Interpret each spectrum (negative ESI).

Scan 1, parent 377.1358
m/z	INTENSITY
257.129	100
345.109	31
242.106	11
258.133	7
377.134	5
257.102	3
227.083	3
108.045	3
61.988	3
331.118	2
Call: Tentative composition C18H21N2O7-. (p = 0.66). Elutes at 6.3 min. Energy setting: 30.
Assigned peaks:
377.134: C18H21N2O7- precursor
345.109: C17H17N2O6-
257.129: C15H17N2O2-
242.106: C14H14N2O2-•

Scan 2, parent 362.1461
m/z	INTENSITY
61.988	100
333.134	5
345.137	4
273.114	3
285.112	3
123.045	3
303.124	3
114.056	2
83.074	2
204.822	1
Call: Tentative composition C15H24NO9-. A better scan would help confirm this. (p = 0.80). Elutes at 6.1 min. Energy setting: 30.

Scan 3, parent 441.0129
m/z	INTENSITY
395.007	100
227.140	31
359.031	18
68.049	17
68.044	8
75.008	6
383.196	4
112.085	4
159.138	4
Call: Tentative composition C13H20Cl3O10-. (p = 0.72). Elutes at 6.1 min. Energy setting: 30.
Assigned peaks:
395.007: C12H18Cl3O8-
359.031: C12H17Cl2O8-
75.008: C2H3O3-

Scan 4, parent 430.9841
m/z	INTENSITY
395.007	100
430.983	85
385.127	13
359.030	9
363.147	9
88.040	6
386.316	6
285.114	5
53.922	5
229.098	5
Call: [M+Cl]- of C12H19Cl3O8; a weak lead is Sucralose, OCC1OC(OC2(CCl)OC(CCl)C(O)C2O)C(O)C(O)C1Cl or something close to it. Another ion of the same compound would help confirm this. (p = 0.60). Elutes at 6.2 min. Energy setting: 30.
Assigned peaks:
430.983: C12H19Cl4O8- precursor
395.007: C12H18Cl3O8-

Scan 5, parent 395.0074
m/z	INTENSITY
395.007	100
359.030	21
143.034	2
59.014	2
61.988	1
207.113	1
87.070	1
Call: [M-H]- of C12H19Cl3O8; a weak lead is Sucralose, OCC1OC(OC2(CCl)OC(CCl)C(O)C2O)C(O)C(O)C1Cl or something close to it. Class: Organooxygen compounds. (p = 0.61). Elutes at 6.2 min. Energy setting: 30.
Assigned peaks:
395.007: C12H18Cl3O8- precursor
359.030: C12H17Cl2O8-
143.034: C6H7O4-
59.014: C2H3O2-
Ranked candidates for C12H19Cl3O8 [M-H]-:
Sucralose, OCC1OC(OC2(CCl)OC(CCl)C(O)C2O)C(O)C(O)C1Cl, p=0.61
OCC1OC(OC2(CCl)OC(CO)C(Cl)C2O)C(O)C(O)C1Cl, p=0.11
OCC1OC(OC2(CCl)OC(CCl)C(Cl)C2O)C(O)C(O)C1O, p=0.06
none of these, p=0.22

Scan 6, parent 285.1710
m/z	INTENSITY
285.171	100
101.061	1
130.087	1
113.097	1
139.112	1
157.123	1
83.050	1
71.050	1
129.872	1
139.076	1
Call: C15H25O5-; most likely C15H26O5 as [M-H]-. No structure assigned. (p = 0.86). Elutes at 6.1 min. Energy setting: 30.
Assigned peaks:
285.171: C15H25O5- precursor
157.123: C9H17O2-
139.112: C9H15O-
139.076: C8H11O2-
113.097: C7H13O-
101.061: C5H9O2-
83.050: C5H7O-
71.050: C4H7O-

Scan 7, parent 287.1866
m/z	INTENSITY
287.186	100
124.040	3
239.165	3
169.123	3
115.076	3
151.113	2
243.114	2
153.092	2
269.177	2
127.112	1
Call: Tentative composition C15H27O5-. (p = 0.87). Elutes at 6.3 min. Energy setting: 30.
Assigned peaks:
287.186: C15H27O5- precursor
239.165: C14H23O3-
169.123: C10H17O2-
153.092: C9H13O2-
151.113: C10H15O-
127.112: C8H15O-
115.076: C6H11O2-

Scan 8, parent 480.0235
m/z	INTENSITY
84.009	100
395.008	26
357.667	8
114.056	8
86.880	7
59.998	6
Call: No formula scored well. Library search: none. Elutes at 6.2 min. Energy setting: 30.

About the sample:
Instrument: Thermo Scientific Q Exactive Plus
MassIVE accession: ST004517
